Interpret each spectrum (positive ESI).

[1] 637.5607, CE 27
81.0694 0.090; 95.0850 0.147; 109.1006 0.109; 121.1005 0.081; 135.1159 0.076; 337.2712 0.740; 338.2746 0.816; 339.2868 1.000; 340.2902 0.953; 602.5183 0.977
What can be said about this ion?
Best ion formula, uncertain: C39H74NO5+. The selected precursor is its M+1 isotope peak. tR 759 s.

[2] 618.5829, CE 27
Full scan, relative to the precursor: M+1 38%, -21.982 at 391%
217.1936 0.044 <C16H25+>; 234.2200 1.000 <C16H28N+>; 262.2512 0.023; 384.3810 0.023; 600.5675 0.269 <C40H74NO2+ loss of H2O>
Identity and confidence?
Tentatively the lipid Cer 40:3;O2 (C40H75NO3, [M+H]+). (p = 0.60). tR 760 s.

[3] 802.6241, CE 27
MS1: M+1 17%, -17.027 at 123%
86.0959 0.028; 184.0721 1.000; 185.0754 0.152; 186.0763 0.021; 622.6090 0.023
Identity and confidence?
Best ion formula, uncertain: C45H87NO8P+. tR 760 s.

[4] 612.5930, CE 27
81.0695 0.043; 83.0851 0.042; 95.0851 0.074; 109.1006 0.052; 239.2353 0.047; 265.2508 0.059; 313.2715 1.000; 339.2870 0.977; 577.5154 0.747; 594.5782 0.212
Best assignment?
Composition C38H78NO4+; not identified further. Much of the strong signal is not assigned to this ion. The spectrum may be mixed. tR 760 s.

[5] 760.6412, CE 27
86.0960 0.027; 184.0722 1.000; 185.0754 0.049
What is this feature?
Lipid SM 38:1;O2 (C43H87N2O6P, [M+H]+); chains and positions are not fixed. The selected precursor is its M+1 isotope peak. (p = 0.93) The spectrum may be mixed. tR 761 s.

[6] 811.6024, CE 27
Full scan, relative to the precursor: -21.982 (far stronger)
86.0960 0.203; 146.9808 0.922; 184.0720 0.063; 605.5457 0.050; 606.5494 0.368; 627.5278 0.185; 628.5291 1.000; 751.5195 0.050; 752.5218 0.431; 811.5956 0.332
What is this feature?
Losses from the precursor: C3H9N to 752.5218. Small ions: 86.0960 C5H12N+. tR 761 s.

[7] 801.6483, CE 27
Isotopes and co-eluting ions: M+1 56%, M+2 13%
86.0960 0.031; 184.0721 1.000 <C5H15NO4P+>; 185.0754 0.035
Best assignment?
Best ion formula, uncertain: C45H90N2O7P+. Another ion of the same compound would help confirm this. (p = 0.70). tR 762 s.

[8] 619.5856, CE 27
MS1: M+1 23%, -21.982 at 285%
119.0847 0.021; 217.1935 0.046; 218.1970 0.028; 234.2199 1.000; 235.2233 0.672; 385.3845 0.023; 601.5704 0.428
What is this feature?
Composition C40H76NO3+; not identified further. The selected precursor is its M+1 isotope peak. tR 762 s.

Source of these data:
Organism: Helicoverpa armigera
Mass spectrometer: Thermo Fusion Tribrid Orbitrap
Study design: Helicoverpa armigera larvae were fed an artificial diet with or without a recombinant Capsicum annuum protease inhibitor (rCanPI-7). Whole larvae were sampled at early, mid and late response times for lipidomics to study metabolic and lipid adaptation to dietary protease inhibitor stress.
Medium: artificial diet
Time: late response (48 h)
Treatment: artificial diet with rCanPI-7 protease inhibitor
Method: positive mode
Material: whole larvae
Study: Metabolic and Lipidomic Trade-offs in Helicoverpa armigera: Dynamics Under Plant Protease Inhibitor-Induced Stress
